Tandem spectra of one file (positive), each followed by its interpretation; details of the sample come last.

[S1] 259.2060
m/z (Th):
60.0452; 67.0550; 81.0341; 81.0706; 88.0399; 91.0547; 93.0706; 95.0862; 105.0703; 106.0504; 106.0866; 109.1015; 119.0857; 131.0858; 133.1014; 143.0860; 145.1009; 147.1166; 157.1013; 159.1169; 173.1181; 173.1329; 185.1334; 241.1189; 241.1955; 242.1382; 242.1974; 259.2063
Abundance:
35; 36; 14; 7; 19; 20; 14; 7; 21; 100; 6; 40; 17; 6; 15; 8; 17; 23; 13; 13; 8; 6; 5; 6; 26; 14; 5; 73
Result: Composition C18H27O+; not identified further. (p = 1.00). Elutes at 18.4 min.
Peak assignments: m/z 259.2063 precursor; m/z 241.1955 C18H25+; m/z 185.1334 C14H17+; m/z 173.1329 C13H17+; m/z 159.1169 C12H15+; m/z 157.1013 C12H13+; m/z 147.1166 C11H15+; m/z 145.1009 C11H13+; m/z 143.0860 C11H11+; m/z 133.1014 C10H13+; m/z 131.0858 C10H11+; m/z 119.0857 C9H11+; m/z 109.1015 C8H13+; m/z 105.0703 C8H9+; m/z 95.0862 C7H11+; m/z 93.0706 C7H9+; m/z 91.0547 C7H7+; m/z 81.0706 C6H9+; m/z 81.0341 C5H5O+; m/z 67.0550 C5H7+

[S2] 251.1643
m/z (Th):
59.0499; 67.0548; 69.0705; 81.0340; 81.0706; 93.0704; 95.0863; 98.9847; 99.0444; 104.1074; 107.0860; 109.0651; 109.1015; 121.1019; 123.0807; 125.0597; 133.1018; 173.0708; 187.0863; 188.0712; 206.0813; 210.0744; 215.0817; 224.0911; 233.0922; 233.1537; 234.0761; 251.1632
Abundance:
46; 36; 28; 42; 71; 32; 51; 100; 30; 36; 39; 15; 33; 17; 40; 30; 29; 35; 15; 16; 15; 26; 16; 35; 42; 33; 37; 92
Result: Mass differences fit H2O to 233.1537. Fragments with one fitting formula: 133.1018 C10H13+, 123.0807 C8H11O+, 121.1019 C9H13+, 109.1015 C8H13+, 109.0651 C7H9O+, 107.0860 C8H11+, 104.1074 C5H14NO+, 99.0444 C5H7O2+, 95.0863 C7H11+, 93.0704 C7H9+, 81.0706 C6H9+, 81.0340 C5H5O+, 69.0705 C5H9+, 67.0548 C5H7+. Possible markers: 104.1074 (choline). Elutes at 18.5 min.

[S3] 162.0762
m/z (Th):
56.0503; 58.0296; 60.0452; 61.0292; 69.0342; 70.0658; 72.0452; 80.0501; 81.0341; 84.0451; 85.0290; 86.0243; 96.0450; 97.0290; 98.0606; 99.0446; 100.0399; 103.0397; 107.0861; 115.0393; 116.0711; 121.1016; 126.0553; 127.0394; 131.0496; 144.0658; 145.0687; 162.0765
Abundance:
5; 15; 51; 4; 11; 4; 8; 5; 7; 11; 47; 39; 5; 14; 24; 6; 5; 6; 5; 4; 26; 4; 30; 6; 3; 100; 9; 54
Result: Tentatively Glucosamine, NC1C(O)OC(CO)C(O)C1O or a related isomer (C6H13NO5, [M+H-H2O]+). (p = 0.63). Elutes at 18.5 min.
Peak assignments: m/z 162.0765 precursor; m/z 144.0658 C6H10NO3+; m/z 127.0394 C6H7O3+; m/z 126.0553 C6H8NO2+; m/z 116.0711 C5H10NO2+; m/z 103.0397 C4H7O3+; m/z 100.0399 C4H6NO2+; m/z 99.0446 C5H7O2+; m/z 98.0606 C5H8NO+; m/z 97.0290 C5H5O2+; m/z 96.0450 C5H6NO+; m/z 86.0243 C3H4NO2+; m/z 85.0290 C4H5O2+; m/z 84.0451 C4H6NO+; m/z 81.0341 C5H5O+; m/z 80.0501 C5H6N+; m/z 72.0452 C3H6NO+; m/z 70.0658 C4H8N+; m/z 69.0342 C4H5O+; m/z 61.0292 C2H5O2+; m/z 60.0452 C2H6NO+; m/z 58.0296 C2H4NO+; m/z 56.0503 C3H6N+
Candidates for C6H13NO5 [M+H-H2O]+, with the chance of each: Glucosamine, NC1C(O)OC(CO)C(O)C1O, p=33%; 1-amino-3,4,5,6-tetrahydroxyhexan-2-one, NCC(=O)C(O)C(O)C(O)CO, p=15%; 3-amino-3-deoxy-glucopyranose, NC1C(O)C(O)OC(CO)C1O, p=9%; 2-amino-3,4,5,6-tetrahydroxyhexanal, NC(C=O)C(O)C(O)C(O)CO, p=6%; 4-amino-2-(hydroxymethyl)oxane-2,3,5-triol, NC1C(O)COC(O)(CO)C1O, p=4%; something else, p=33%

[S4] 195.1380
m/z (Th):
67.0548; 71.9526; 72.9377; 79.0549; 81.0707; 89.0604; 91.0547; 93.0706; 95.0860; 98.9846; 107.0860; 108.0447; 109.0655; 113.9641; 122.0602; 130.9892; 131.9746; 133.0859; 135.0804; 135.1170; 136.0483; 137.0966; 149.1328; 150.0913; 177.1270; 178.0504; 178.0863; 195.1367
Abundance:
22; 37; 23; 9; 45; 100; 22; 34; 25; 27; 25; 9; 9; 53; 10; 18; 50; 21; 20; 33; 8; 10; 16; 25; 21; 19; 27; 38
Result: Ion C12H19O2+, likely [M+H]+ of C12H18O2; structure open. (p = 0.82). Elutes at 18.6 min.
Peak assignments: m/z 195.1367 precursor; m/z 149.1328 C11H17+; m/z 137.0966 C9H13O+; m/z 135.1170 C10H15+; m/z 135.0804 C9H11O+; m/z 109.0655 C7H9O+; m/z 107.0860 C8H11+; m/z 95.0860 C7H11+; m/z 93.0706 C7H9+; m/z 91.0547 C7H7+; m/z 81.0707 C6H9+; m/z 79.0549 C6H7+; m/z 67.0548 C5H7+

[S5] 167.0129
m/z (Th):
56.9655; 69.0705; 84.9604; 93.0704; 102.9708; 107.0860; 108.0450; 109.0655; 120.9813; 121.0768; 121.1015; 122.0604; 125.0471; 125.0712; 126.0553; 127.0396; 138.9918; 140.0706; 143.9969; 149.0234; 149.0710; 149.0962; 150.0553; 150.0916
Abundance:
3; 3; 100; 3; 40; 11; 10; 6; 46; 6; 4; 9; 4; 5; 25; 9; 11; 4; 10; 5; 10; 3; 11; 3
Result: Reads as calcium adduct ion (CaC5H7N2O2+). (p = 0.65). Elutes at 18.6 min.

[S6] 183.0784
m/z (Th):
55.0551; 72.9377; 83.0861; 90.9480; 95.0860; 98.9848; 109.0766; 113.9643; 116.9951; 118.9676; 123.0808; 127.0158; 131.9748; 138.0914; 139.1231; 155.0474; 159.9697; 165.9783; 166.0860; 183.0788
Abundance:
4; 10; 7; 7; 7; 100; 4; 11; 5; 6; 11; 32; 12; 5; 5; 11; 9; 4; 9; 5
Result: Tentatively Triethyl phosphate, CCOP(=O)(OCC)OCC or a related isomer (C6H15O4P, [M+H]+). (p = 0.68). Elutes at 18.6 min.
Peak assignments: m/z 183.0788 precursor; m/z 155.0474 C4H12O4P+; m/z 127.0158 C2H8O4P+; m/z 98.9848 H4O4P+; m/z 83.0861 C6H11+; m/z 55.0551 C4H7+
Candidates for C6H15O4P [M+H]+, with the chance of each: Triethyl phosphate, CCOP(=O)(OCC)OCC, p=17%; something else, p=83%

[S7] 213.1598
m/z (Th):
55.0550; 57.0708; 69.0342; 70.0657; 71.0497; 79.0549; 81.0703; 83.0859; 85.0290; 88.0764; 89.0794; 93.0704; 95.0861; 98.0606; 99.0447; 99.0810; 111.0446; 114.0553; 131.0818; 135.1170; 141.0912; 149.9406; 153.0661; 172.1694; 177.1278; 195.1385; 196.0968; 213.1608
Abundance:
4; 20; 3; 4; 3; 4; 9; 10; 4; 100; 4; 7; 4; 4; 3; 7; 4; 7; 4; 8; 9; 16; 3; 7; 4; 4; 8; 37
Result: Ion formula probably C11H21N2O2+. (p = 0.68). Elutes at 18.6 min.
Peak assignments: m/z 213.1608 precursor; m/z 141.0912 C8H13O2+; m/z 135.1170 C10H15+; m/z 131.0818 C5H11N2O2+; m/z 114.0553 C5H8NO2+; m/z 111.0446 C6H7O2+; m/z 99.0810 C6H11O+; m/z 98.0606 C5H8NO+; m/z 95.0861 C7H11+; m/z 93.0704 C7H9+; m/z 88.0764 C4H10NO+; m/z 83.0859 C6H11+; m/z 81.0703 C6H9+; m/z 79.0549 C6H7+; m/z 70.0657 C4H8N+; m/z 57.0708 C4H9+

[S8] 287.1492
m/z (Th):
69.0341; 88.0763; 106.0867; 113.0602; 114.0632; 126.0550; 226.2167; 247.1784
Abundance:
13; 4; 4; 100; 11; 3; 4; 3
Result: [M+H]+ of C14H22O6; best candidate, uncertain: C=C(C)C(=O)OCCOCCOCCOC(=O)C(=C)C. A better scan would help confirm this. (p = 0.63). Elutes at 18.6 min.
Peak assignments: m/z 113.0602 C6H9O2+; m/z 69.0341 C4H5O+
Candidates for C14H22O6 [M+H]+, with the chance of each: C=C(C)C(=O)OCCOCCOCCOC(=O)C(=C)C, p=63%; something else, p=37%

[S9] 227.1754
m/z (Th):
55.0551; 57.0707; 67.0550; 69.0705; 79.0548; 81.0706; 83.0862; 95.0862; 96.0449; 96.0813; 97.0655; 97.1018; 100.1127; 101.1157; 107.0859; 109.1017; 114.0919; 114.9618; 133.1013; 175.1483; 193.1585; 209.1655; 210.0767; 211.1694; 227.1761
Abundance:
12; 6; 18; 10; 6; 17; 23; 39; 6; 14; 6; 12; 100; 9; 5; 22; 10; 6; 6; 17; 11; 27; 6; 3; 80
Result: Composition C12H23N2O2+; not identified further. A better scan would help confirm this. (p = 0.93). Elutes at 18.7 min.
Peak assignments: m/z 227.1761 precursor; m/z 209.1655 C12H21N2O+; m/z 133.1013 C10H13+; m/z 114.0919 C6H12NO+; m/z 109.1017 C8H13+; m/z 107.0859 C8H11+; m/z 100.1127 C6H14N+; m/z 97.1018 C7H13+; m/z 97.0655 C6H9O+; m/z 96.0813 C6H10N+; m/z 96.0449 C5H6NO+; m/z 95.0862 C7H11+; m/z 83.0862 C6H11+; m/z 81.0706 C6H9+; m/z 79.0548 C6H7+; m/z 69.0705 C5H9+; m/z 67.0550 C5H7+; m/z 57.0707 C4H9+; m/z 55.0551 C4H7+

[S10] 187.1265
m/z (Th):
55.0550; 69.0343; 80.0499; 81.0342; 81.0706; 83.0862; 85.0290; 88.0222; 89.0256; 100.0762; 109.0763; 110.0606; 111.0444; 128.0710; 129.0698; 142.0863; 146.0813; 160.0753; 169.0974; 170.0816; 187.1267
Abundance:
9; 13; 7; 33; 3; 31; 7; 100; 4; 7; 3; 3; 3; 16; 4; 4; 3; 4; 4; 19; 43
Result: Tentatively 3-cyclohexyl-1,1-dimethylthiourea, CN(C)C(=S)NC1CCCCC1 or a related isomer (C9H18N2S, [M+H]+). (p = 0.51). Elutes at 18.7 min.
Peak assignments: m/z 187.1267 precursor; m/z 88.0222 C3H6NS+; m/z 83.0862 C6H11+; m/z 80.0499 C5H6N+; m/z 55.0550 C4H7+
Candidates for C9H18N2S [M+H]+, with the chance of each: 3-cyclohexyl-1,1-dimethylthiourea, CN(C)C(=S)NC1CCCCC1, p=34%; something else, p=66%

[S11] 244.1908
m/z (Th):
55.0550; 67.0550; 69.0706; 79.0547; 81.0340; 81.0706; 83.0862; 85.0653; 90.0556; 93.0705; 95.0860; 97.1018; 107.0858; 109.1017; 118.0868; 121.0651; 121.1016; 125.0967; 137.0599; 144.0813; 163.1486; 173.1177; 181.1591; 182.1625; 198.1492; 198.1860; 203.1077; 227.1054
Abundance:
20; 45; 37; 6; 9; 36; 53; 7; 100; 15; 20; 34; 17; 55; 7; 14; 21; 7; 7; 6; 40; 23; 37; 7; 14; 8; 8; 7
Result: [M+H]+ of C13H25NO3; probably Ala-C10:0, CCCCCCCCCC(=O)NC(C)C(=O)O or a near isomer. Likely class: Carboxylic acids and derivatives. (p = 0.70). Elutes at 18.7 min.
Peak assignments: m/z 198.1860 C12H24NO+; m/z 198.1492 C11H20NO2+; m/z 181.1591 C12H21O+; m/z 173.1177 C9H17O3+; m/z 163.1486 C12H19+; m/z 125.0967 C8H13O+; m/z 121.1016 C9H13+; m/z 121.0651 C8H9O+; m/z 118.0868 C5H12NO2+; m/z 109.1017 C8H13+; m/z 107.0858 C8H11+; m/z 97.1018 C7H13+; m/z 95.0860 C7H11+; m/z 93.0705 C7H9+; m/z 90.0556 C3H8NO2+; m/z 85.0653 C5H9O+; m/z 83.0862 C6H11+; m/z 81.0706 C6H9+; m/z 81.0340 C5H5O+; m/z 79.0547 C6H7+; m/z 69.0706 C5H9+; m/z 67.0550 C5H7+; m/z 55.0550 C4H7+
Candidates for C13H25NO3 [M+H]+, with the chance of each: Ala-C10:0, CCCCCCCCCC(=O)NC(C)C(=O)O, p=10%; something else, p=90%

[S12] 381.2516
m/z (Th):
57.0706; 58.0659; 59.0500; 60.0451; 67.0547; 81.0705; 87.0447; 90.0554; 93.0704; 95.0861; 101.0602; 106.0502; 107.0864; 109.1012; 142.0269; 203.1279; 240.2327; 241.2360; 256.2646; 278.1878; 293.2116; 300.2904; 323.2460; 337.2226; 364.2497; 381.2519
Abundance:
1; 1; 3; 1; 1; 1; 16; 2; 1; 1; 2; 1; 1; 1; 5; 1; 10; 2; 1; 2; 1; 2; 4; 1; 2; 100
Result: Mass differences fit C2H8NO4P to 240.2327. Fragments with one fitting formula: 106.0502 C3H8NO3+, 101.0602 C5H9O2+, 95.0861 C7H11+, 90.0554 C3H8NO2+, 87.0447 C4H7O2+, 81.0705 C6H9+. Elutes at 18.8 min.

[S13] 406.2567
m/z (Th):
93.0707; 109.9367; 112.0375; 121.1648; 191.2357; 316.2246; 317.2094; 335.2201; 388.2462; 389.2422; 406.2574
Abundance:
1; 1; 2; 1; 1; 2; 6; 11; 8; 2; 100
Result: Ion formula probably C21H37NNaO5+. (p = 0.71). Elutes at 18.9 min.
Peak assignments: m/z 406.2574 precursor; m/z 335.2201 C18H32NaO4+; m/z 317.2094 C18H30NaO3+; m/z 112.0375 C3H7NNaO2+; m/z 93.0707 C7H9+

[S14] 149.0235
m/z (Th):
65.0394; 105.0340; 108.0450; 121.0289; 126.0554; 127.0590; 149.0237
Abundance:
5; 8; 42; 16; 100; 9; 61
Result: Composition C8H5O3+; not identified further. May be an in-source fragment. Some main peaks are unassigned, so the spectrum may be mixed. Elutes at 19.0 min.

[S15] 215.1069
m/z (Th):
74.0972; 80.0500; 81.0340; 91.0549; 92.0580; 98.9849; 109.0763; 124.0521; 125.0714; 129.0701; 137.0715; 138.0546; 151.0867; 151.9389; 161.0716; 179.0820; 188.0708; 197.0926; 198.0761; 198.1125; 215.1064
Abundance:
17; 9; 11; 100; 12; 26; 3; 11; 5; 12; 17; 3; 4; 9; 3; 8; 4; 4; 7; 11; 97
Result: Ion formula probably C14H15O2+. (p = 0.69). Elutes at 19.0 min.
Peak assignments: m/z 215.1064 precursor; m/z 129.0701 C10H9+; m/z 124.0521 C7H8O2+•; m/z 91.0549 C7H7+; m/z 81.0340 C5H5O+
Candidates for C14H14O2 [M+H]+, with the chance of each: 4-Benzyloxybenzyl alcohol, OCc1ccc(OCc2ccccc2)cc1, p=7%; Hydrobenzoin, OC(c1ccccc1)C(O)c1ccccc1, p=4%; something else, p=89%

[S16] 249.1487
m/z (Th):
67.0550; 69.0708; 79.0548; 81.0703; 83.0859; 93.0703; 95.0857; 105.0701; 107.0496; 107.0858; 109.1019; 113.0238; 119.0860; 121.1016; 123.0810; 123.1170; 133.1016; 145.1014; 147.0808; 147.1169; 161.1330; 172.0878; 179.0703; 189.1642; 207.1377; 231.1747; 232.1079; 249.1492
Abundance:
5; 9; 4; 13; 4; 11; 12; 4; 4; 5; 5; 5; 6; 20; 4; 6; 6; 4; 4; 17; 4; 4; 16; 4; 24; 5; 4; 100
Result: Composition C15H21O3+; not identified further. (p = 1.00). Elutes at 19.0 min.
Peak assignments: m/z 249.1492 precursor; m/z 179.0703 C10H11O3+; m/z 161.1330 C12H17+; m/z 147.1169 C11H15+; m/z 147.0808 C10H11O+; m/z 145.1014 C11H13+; m/z 133.1016 C10H13+; m/z 123.1170 C9H15+; m/z 123.0810 C8H11O+; m/z 121.1016 C9H13+; m/z 119.0860 C9H11+; m/z 113.0238 C5H5O3+; m/z 109.1019 C8H13+; m/z 107.0858 C8H11+; m/z 107.0496 C7H7O+; m/z 105.0701 C8H9+; m/z 95.0857 C7H11+; m/z 93.0703 C7H9+; m/z 83.0859 C6H11+; m/z 81.0703 C6H9+; m/z 79.0548 C6H7+; m/z 69.0708 C5H9+; m/z 67.0550 C5H7+

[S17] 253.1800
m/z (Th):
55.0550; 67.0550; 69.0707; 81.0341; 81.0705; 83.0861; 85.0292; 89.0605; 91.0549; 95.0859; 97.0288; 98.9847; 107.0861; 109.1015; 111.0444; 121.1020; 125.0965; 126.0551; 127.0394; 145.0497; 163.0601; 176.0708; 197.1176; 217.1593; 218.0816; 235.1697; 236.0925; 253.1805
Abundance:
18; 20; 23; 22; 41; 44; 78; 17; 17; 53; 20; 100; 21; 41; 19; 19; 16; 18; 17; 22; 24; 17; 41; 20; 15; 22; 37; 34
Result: Mass differences fit H2O to 235.1697, 2 H2O to 217.1593, C4H8 to 197.1176. Fragments with one fitting formula: 127.0394 C6H7O3+, 125.0965 C8H13O+, 121.1020 C9H13+, 111.0444 C6H7O2+, 109.1015 C8H13+, 107.0861 C8H11+, 97.0288 C5H5O2+, 95.0859 C7H11+, 91.0549 C7H7+, 89.0605 C4H9O2+, 85.0292 C4H5O2+, 83.0861 C6H11+, 81.0705 C6H9+, 81.0341 C5H5O+, 67.0550 C5H7+. Possible markers: 91.0549 (benzyl or tropylium), 89.0605 (polyethylene glycol unit). Elutes at 19.0 min.

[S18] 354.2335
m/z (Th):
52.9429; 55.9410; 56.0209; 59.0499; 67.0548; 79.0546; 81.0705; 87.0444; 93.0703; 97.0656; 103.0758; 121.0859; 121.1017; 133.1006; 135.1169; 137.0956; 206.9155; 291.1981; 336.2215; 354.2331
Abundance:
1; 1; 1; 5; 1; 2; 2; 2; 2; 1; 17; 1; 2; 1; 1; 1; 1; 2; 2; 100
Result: Fragments with one fitting formula: 121.1017 C9H13+, 103.0758 C5H11O2+, 97.0656 C6H9O+, 93.0703 C7H9+, 87.0444 C4H7O2+, 81.0705 C6H9+, 79.0546 C6H7+, 67.0548 C5H7+, 59.0499 C3H7O+. Elutes at 19.1 min.

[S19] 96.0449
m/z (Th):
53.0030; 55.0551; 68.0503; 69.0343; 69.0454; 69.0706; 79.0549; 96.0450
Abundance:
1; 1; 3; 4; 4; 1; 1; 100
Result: Ion formula probably C5H6NO+. (p = 0.57). Elutes at 19.2 min.
Peak assignments: m/z 96.0450 precursor; m/z 69.0343 C4H5O+; m/z 68.0503 C4H6N+; m/z 53.0030 C3HO+

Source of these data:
Sample origin: Cyrtopodium glutiniferum
Mass spectrometer: Q Exactive Plus
Study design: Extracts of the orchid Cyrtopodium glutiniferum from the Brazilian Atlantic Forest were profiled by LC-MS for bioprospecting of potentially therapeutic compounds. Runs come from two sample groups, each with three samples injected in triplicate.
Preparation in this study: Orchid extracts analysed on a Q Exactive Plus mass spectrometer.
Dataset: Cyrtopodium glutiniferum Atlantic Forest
